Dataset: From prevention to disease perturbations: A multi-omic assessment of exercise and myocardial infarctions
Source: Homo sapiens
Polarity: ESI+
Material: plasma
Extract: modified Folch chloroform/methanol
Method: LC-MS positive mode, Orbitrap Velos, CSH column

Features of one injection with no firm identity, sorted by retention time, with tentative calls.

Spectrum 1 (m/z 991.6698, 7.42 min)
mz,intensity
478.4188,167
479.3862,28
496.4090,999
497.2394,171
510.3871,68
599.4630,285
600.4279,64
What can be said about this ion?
The ion is C48H101N2O14P2+. This scan alone may not settle the call.

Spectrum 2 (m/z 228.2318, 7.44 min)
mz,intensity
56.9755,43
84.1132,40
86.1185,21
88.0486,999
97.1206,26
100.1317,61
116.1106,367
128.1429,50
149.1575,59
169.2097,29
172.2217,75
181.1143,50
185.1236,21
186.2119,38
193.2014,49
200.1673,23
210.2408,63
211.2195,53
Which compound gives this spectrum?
Ion formula probably C14H30NO+. This scan alone may not settle the call.

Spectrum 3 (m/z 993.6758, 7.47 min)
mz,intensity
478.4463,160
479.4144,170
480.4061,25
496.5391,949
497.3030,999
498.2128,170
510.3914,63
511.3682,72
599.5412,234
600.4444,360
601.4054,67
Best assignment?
The ion is C48H101N2O14P2+. What was isolated is the M+2 isotope of that ion.

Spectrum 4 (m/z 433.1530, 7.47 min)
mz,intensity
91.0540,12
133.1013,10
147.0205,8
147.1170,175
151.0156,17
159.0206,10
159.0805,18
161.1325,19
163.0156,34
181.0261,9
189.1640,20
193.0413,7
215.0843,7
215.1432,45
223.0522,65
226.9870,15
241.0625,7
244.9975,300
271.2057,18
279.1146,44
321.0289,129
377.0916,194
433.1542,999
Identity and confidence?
Losses from the precursor: C4H8 to 377.0916. By mass alone: 161.1325 C12H17+, 147.1170 C11H15+. Formula candidates: C24H27NaO4P+ (98% of fragment height).

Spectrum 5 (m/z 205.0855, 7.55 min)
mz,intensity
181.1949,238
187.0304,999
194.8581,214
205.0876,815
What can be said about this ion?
Ion formula probably C12H13O3+.

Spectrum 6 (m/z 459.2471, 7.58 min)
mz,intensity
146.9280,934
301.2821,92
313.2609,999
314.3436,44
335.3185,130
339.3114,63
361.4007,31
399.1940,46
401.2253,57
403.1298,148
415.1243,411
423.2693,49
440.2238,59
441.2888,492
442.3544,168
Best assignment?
Ion formula probably C21H41NaO7P+. This scan alone may not settle the call.

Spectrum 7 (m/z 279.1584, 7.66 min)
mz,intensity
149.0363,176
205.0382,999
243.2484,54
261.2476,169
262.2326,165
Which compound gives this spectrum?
Ion formula probably C16H23O4+. Some main peaks are unassigned, so the spectrum may be mixed.

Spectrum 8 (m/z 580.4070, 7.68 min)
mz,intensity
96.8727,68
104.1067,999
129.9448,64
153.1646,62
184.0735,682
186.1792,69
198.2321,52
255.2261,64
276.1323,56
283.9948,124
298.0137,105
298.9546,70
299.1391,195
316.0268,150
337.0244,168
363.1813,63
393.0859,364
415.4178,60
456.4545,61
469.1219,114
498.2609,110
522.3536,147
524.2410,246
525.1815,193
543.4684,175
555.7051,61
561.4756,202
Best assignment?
Ion formula probably C28H59N3O7P+. This scan alone may not settle the call.

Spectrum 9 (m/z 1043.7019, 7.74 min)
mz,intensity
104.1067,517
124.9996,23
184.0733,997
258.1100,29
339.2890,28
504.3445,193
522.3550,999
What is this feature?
The ion is C52H105N2O14P2+.
Peak assignments: 504.3445: C26H51NO6P+ | 184.0733: C5H15NO4P+ | 104.1067: C5H14NO+

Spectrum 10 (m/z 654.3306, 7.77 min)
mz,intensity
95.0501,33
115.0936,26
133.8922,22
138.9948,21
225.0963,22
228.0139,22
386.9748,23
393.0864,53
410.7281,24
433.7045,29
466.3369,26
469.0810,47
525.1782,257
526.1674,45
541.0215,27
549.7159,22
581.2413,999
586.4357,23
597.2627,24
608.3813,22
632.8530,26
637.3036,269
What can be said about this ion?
Ion formula probably C33H54NO8P2+.
Ranked candidates for C33H50O8P2 [M+NH4]+: CC(C)(C)c1ccc(OP2(=O)OCC3(CO2)COP(=O)(Oc2ccc(C(C)(C)C)cc2C(C)(C)C)OC3)c(C(C)(C)C)c1: 0.33 | other: 0.67
Peak assignments: 637.3036: C33H51O8P2+ | 581.2413: C29H43O8P2+ | 525.1782: C25H35O8P2+ | 393.0864: C15H23O8P2+

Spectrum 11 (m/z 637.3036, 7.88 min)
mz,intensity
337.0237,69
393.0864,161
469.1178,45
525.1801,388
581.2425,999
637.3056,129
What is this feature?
Losses from the precursor: C4H8 to 581.2425. Formula candidates: C27H50NaO15+ (100% of fragment height); C29H49O15+ (92% of fragment height).

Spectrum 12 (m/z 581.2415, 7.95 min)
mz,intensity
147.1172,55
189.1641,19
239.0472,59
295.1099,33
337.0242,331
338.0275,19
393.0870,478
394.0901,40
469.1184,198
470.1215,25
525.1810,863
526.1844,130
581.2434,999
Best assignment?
Losses from the precursor: C4H8 to 525.1810. By mass alone: 147.1172 C11H15+.

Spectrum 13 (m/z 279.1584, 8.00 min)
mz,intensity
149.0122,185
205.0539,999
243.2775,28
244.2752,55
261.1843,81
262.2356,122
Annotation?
The ion is C16H23O4+. This scan alone may not settle the call. Some main peaks are unassigned, so the spectrum may be mixed.

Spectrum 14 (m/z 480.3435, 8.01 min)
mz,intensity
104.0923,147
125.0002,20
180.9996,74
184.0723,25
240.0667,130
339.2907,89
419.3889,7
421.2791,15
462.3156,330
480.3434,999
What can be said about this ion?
The ion is C24H51NO6P+. This scan alone may not settle the call.

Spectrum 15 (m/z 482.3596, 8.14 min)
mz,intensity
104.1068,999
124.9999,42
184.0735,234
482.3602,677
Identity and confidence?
Likely the lipid LPC O-16:0 (C24H52NO6P, [M+H]+).
Peak assignments: 482.3602: precursor | 184.0735: C5H15NO4P+ | 124.9999: C2H6O4P+ | 104.1068: C5H14NO+

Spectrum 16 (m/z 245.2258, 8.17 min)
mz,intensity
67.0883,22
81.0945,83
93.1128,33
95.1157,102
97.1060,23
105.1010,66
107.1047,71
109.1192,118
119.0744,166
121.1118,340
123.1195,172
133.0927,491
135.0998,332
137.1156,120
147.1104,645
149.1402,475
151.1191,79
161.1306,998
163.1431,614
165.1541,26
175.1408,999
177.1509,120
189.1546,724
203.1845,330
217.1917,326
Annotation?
The ion is C18H29+. May be an in-source fragment. Some main peaks are unassigned, so the spectrum may be mixed.

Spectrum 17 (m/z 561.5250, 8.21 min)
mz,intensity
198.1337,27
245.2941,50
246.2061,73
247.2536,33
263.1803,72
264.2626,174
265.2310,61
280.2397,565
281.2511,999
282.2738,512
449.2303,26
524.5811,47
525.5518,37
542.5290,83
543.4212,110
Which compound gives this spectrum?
Ion formula probably C36H67N2O2+. What was isolated is the M+2 isotope of that ion.

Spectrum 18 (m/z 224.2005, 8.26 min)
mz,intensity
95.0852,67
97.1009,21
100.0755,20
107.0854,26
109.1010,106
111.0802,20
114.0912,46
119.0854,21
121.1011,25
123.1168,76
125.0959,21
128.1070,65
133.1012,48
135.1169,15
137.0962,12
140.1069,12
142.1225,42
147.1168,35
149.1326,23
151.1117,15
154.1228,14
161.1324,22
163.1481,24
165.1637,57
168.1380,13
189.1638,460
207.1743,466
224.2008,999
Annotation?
Tentatively the lipid FA 14:2 amide (C14H25NO, [M+H]+).
Peak assignments: 224.2008: precursor | 207.1743: C14H23O+ | 189.1638: C14H21+ | 165.1637: C12H21+ | 163.1481: C12H19+ | 161.1324: C12H17+ | 149.1326: C11H17+ | 147.1168: C11H15+ | 142.1225: C8H16NO+ | 128.1070: C7H14NO+ | 125.0959: C8H13O+ | 123.1168: C9H15+ | 121.1011: C9H13+ | 119.0854: C9H11+ | 114.0912: C6H12NO+ | 111.0802: C7H11O+ | 109.1010: C8H13+ | 107.0854: C8H11+ | 100.0755: C5H10NO+ | 97.1009: C7H13+ | 95.0852: C7H11+

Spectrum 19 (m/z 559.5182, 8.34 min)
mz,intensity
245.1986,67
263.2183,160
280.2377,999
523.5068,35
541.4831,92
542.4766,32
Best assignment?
Ion formula probably C36H67N2O2+. This ion alone may not settle the call.
